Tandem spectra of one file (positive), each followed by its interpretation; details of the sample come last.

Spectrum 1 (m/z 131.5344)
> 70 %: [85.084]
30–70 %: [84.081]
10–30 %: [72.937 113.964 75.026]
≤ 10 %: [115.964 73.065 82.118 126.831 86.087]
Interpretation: Formula: undetermined. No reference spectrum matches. RT 334 s.

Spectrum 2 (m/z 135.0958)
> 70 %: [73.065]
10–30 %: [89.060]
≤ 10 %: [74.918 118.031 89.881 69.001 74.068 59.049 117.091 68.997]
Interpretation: Formula: undetermined. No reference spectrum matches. RT 334 s.

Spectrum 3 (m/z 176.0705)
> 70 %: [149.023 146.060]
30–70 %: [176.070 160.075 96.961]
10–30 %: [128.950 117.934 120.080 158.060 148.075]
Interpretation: Ion C10H10NO2+, likely [M+H]+ of C10H9NO2; structure open. RT 334 s.

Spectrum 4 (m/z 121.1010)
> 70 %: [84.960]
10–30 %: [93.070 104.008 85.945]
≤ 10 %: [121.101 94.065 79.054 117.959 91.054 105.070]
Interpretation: Ion formula probably C9H13+. Much of the strong signal is not assigned to this ion. RT 335 s.

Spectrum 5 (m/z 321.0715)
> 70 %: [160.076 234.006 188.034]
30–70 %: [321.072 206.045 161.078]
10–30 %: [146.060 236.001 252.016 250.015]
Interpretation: Formula: undetermined. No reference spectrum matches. RT 338 s.

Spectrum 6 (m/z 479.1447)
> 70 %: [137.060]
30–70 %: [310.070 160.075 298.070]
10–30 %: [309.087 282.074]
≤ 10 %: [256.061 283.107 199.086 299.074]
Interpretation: Ranked ion formulas (unconfirmed): C25H23N2O8+ (93% of fragment height). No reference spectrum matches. RT 338 s.

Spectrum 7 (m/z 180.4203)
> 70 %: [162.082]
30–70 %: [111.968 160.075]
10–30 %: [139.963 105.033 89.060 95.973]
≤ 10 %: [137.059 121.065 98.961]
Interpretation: Formula: undetermined. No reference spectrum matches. RT 341 s.

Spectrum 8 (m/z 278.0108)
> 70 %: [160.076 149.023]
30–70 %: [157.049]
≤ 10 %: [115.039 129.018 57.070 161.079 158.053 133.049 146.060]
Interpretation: By mass alone: 57.070 C4H9+. Formula: undetermined. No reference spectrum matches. RT 341 s.

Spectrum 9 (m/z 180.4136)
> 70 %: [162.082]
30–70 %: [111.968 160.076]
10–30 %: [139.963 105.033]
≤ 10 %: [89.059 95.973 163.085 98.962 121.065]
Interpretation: Formula: undetermined. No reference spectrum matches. RT 341 s.

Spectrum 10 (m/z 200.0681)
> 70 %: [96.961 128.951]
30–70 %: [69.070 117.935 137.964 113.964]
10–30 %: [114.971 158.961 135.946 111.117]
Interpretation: By mass alone: 69.070 C5H9+. Formula: undetermined. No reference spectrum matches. RT 342 s.

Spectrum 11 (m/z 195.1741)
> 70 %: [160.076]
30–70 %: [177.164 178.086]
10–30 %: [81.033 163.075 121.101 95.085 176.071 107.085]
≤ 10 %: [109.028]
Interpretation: The ion is C13H23O+. Much of the strong signal is not assigned to this ion. RT 342 s.

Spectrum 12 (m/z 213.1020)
> 70 %: [195.091 [C13H11N2+]]
30–70 %: [213.102 [C13H13N2O+ precursor]]
10–30 %: [84.960 81.033 [C5H5O+] 125.060 154.967 95.086]
≤ 10 %: [151.039 196.094 113.940]
Interpretation: Ion C13H13N2O+, likely [M+H]+ of C13H12N2O; structure open. RT 343 s.

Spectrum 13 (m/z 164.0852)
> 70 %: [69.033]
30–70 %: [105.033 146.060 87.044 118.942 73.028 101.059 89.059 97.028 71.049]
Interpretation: By mass alone: 89.059 C4H9O2+. Formula: undetermined. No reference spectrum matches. RT 344 s.

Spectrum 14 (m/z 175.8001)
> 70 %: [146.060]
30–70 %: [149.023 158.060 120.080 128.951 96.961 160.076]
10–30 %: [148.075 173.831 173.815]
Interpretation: Formula: undetermined. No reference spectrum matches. RT 344 s.

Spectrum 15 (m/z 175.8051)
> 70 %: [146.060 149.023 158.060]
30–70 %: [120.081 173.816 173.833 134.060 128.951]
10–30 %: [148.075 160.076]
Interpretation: Formula: undetermined. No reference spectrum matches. RT 345 s.

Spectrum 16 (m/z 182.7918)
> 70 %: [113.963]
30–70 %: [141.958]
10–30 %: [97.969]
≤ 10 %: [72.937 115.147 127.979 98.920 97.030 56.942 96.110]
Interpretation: Reads as inorganic or metal-containing ion. RT 345 s.

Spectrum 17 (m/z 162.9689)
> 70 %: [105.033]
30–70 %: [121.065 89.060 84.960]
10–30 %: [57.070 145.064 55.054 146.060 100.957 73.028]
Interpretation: Formula: undetermined. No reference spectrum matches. RT 346 s.

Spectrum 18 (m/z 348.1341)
> 70 %: [319.107 [C19H15N2O3+] 329.112]
30–70 %: [187.086 [C11H11N2O+] 215.081 [C12H11N2O2+] 151.039 [C8H7O3+] 75.026 330.118 186.055 [C11H8NO2+] 291.112 [C18H15N2O2+] 160.075 [C10H10NO+]]
Interpretation: Ion C20H18N3O3+, likely [M+H]+ of C20H17N3O3; structure open. RT 347 s.

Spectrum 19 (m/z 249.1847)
> 70 %: [161.096 [C11H13O+]]
10–30 %: [118.077 [C9H10+•] 160.075]
≤ 10 %: [160.124 176.119 114.091 162.099 133.101 [C10H13+] 146.060 133.064]
Interpretation: Ion C16H25O2+, likely [M+H]+ of C16H24O2; structure open. RT 347 s.

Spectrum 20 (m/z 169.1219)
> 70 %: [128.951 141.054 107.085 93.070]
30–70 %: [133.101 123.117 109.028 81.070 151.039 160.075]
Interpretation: The ion is C10H17O2+. A better scan would help confirm this. RT 350 s.

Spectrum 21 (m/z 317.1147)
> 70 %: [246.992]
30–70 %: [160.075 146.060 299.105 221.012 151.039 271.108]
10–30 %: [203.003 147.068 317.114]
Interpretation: Probably not a sample metabolite as such: calcium adduct ion, CaC12H23NO6+. RT 351 s.

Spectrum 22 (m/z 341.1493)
> 70 %: [160.076 [C10H10NO+]]
10–30 %: [137.059 [C8H9O2+]]
≤ 10 %: [161.079 75.026 99.007 [C4H3O3+] 123.044 [C7H7O2+] 233.270 146.059 256.269 67.959]
Interpretation: Ion C19H21N2O4+, likely [M+H]+ of C19H20N2O4; structure open. RT 353 s.
Ranked candidates for C19H20N2O4 [M+H]+: O=C(CCc1ccc(O)c(O)c1)NCCc1c[nH]c2ccc(O)cc12: 0.16; something else: 0.84

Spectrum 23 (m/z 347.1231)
> 70 %: [329.112 [C17H17N2O5+]]
30–70 %: [75.026]
10–30 %: [286.219 347.122 [C17H19N2O6+ precursor] 151.039 [C8H7O3+] 304.230 330.116 253.096 [C15H13N2O2+] 319.107]
≤ 10 %: [287.221]
Interpretation: Ion formula probably C17H19N2O6+. RT 353 s.

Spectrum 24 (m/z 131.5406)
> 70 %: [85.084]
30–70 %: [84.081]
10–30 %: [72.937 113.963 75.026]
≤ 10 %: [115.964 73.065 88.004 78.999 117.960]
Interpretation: Formula: undetermined. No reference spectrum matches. RT 354 s.

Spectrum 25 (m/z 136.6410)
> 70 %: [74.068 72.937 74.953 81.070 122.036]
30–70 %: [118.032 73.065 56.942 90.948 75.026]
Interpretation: Formula: undetermined. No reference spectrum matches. RT 354 s.

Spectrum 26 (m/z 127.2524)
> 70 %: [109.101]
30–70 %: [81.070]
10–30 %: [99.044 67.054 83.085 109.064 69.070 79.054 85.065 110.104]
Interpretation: Formula: undetermined. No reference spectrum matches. RT 354 s.

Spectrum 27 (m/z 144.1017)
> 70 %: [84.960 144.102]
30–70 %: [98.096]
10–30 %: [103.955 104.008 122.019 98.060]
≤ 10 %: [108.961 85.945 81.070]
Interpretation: The ion is C7H14NO2+. RT 355 s.

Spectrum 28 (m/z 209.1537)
> 70 %: [59.049 [C3H7O+]]
30–70 %: [84.960]
10–30 %: [129.018 73.064 [C4H9O+] 177.054 164.070 144.958 93.070 [C7H9+] 101.060 [C5H9O2+] 57.070 [C4H9+]]
Interpretation: Ion formula probably C13H21O2+. RT 356 s.

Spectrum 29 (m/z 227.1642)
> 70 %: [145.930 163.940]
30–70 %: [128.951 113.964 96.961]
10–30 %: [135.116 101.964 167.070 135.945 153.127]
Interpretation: Reads as inorganic or metal-containing ion. RT 356 s.

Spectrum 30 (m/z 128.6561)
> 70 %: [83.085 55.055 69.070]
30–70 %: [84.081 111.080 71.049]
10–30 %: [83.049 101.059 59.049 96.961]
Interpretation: Formula: undetermined. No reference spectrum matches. RT 357 s.

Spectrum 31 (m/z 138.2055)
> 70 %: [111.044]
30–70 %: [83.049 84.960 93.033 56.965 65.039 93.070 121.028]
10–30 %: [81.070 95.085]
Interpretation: Formula: undetermined. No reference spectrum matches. RT 357 s.

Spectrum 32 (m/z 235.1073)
> 70 %: [160.076 [C10H10NO+]]
10–30 %: [217.107 189.021 173.080 217.195]
≤ 10 %: [155.070 [C8H11O3+] 161.079 207.032 162.060 161.060]
Interpretation: Ion C12H15N2O3+, likely [M+H]+ of C12H14N2O3; structure open. RT 359 s.

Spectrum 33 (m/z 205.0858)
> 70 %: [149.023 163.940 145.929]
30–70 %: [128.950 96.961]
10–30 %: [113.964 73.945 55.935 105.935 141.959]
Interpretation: Tentatively Monobutyl phthalate, CCCCOC(=O)c1ccccc1C(=O)O (C12H14O4, [M+H-H2O]+). Much of the strong signal is not assigned to this ion. RT 360 s.

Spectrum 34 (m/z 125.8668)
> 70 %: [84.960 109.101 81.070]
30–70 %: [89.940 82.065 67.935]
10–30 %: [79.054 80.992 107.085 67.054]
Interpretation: Formula: undetermined. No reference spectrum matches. RT 361 s.

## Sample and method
Listed for the study as a whole: Aspergillaceae sp., Meruliaceae sp.
Mass spectrometer: Q Exactive Plus
Study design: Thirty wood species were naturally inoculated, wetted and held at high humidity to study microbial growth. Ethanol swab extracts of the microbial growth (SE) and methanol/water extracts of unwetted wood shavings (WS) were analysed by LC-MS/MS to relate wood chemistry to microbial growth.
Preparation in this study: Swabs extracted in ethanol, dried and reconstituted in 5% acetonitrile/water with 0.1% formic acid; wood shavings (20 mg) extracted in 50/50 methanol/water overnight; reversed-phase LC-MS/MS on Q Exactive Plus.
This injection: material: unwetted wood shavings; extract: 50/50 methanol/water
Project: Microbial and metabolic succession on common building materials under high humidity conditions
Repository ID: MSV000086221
